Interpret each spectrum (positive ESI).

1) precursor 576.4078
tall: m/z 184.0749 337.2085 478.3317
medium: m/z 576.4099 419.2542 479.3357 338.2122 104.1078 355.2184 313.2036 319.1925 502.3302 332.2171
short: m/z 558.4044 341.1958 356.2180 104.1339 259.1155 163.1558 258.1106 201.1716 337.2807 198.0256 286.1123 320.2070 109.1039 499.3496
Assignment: C30H59NO7P+; most likely C30H58NO7P as [M+H]+. No structure assigned. This scan alone may not settle the call. Confidence 0.79. Retention 7.5 min.
Peaks: 502.3302 = C26H49NO6P+ (loss of C4H10O); 478.3317 = C24H49NO6P+ (loss of C6H10O); 419.2542 = C21H40O6P+; 356.2180 = C15H35NO6P+; 104.1078 = C5H14NO+

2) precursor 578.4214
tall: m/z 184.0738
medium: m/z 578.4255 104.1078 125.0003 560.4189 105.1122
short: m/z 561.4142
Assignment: Likely the lipid LPC 22:1 (C30H60NO7P, [M+H]+). Confidence 0.87. Retention 8.0 min.
Peaks: 125.0003 = C2H6O4P+; 104.1078 = C5H14NO+

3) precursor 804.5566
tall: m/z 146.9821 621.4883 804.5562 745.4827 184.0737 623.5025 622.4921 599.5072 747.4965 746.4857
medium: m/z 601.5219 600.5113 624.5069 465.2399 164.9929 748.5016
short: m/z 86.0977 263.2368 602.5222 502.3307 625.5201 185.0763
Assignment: C44H80NNaO8P+; most likely C44H80NO8P as [M+Na]+. No structure assigned. Likely class: Glycerophospholipids. Confidence 0.82. Retention 8.2 min.
Peaks: 804.5562 = C44H80NNaO8P+ precursor; 747.4965 = C41H73NaO8P+ (loss of C3H7N); 745.4827 = C41H71NaO8P+ (loss of C3H9N); 86.0977 = C5H12N+

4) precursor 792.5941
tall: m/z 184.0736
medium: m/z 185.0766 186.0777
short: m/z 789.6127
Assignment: Tentatively the lipid PC O-38:6 (C46H82NO7P, [M+H]+). This scan alone may not settle the call. Confidence 0.55. Retention 8.9 min.

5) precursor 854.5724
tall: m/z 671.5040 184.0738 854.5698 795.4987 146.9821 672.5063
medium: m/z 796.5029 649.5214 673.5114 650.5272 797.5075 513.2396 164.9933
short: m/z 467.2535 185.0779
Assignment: C48H82NNaO8P+; most likely C48H82NO8P as [M+Na]+. No structure assigned. Likely class: Glycerophospholipids. Confidence 0.73. Retention 8.9 min.
Peaks: 854.5698 = C48H82NNaO8P+ precursor; 795.4987 = C45H73NaO8P+ (loss of C3H9N)

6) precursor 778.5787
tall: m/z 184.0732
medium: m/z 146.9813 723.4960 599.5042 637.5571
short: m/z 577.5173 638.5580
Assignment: Best ion formula, uncertain: C45H81NO7P+. Confidence 0.85. Retention 10.0 min.
Peaks: 637.5571 = C43H73O3+; 599.5042 = C39H67O4+; 577.5173 = C37H69O4+

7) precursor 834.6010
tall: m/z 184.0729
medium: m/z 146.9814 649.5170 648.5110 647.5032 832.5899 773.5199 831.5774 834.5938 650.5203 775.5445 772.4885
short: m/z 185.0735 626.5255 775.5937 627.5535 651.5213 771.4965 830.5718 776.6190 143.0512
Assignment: C48H85NO8P+; most likely C48H84NO8P as [M+H]+. No structure assigned. Likely class: Glycerophospholipids. Confidence 0.84. Retention 10.3 min.
Peaks: 775.5937 = C47H84O6P+ (loss of CHNO2); 647.5032 = C36H72O7P+; 626.5255 = C37H73NO4P+

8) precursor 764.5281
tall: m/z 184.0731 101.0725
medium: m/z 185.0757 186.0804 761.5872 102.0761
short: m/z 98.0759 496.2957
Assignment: Best ion formula, uncertain: C43H75NO8P+. Retention 10.7 min.

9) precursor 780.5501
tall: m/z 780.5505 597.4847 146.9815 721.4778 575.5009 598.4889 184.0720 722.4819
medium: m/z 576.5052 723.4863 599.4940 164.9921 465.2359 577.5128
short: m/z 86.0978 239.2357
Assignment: C42H80NNaO8P+; most likely C42H80NO8P as [M+Na]+. No structure assigned. Confidence 0.74. Retention 12.1 min.
Peaks: 780.5505 = C42H80NNaO8P+ precursor; 721.4778 = C39H71NaO8P+ (loss of C3H9N); 465.2359 = C23H39NaO6P+; 164.9921 = C2H7NaO5P+; 146.9815 = C2H5NaO4P+

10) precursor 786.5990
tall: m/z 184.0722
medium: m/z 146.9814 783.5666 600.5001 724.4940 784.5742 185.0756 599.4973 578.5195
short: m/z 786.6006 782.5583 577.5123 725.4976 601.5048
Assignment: Best ion formula, uncertain: C44H85NO8P+. Likely class: Glycerophospholipids. This scan alone may not settle the call. Confidence 0.86. Retention 12.1 min.

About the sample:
Source: Mus musculus
Instrument: impact
Material: caecum tissue
Health: colorectal cancer
Method: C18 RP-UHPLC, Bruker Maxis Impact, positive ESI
Extract: methanol-water (1:1)
Dataset: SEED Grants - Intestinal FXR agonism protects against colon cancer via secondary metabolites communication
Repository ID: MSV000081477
